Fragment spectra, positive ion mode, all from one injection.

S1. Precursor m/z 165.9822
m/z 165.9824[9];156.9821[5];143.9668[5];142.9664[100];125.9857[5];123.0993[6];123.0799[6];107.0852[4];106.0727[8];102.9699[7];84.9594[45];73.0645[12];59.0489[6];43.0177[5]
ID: Small ions: 43.0177 C2H3O+. RT = 245 s

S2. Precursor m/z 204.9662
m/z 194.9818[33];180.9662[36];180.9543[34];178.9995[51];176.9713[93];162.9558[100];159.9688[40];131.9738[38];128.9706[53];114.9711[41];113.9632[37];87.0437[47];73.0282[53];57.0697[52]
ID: Mass differences fit CO to 176.9713, C2H2O to 162.9558. RT = 246 s

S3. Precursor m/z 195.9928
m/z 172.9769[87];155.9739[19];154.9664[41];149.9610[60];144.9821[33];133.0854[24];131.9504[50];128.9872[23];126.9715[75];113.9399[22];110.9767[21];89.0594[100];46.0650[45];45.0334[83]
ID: Reads as inorganic or metal-containing ion. (p = 0.80). RT = 246 s

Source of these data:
Source: Archangium primigenium
Mass spectrometer: Orbitrap Fusion
Run details: method: Orbitrap Fusion
Project: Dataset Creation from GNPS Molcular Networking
Tags: Archangium
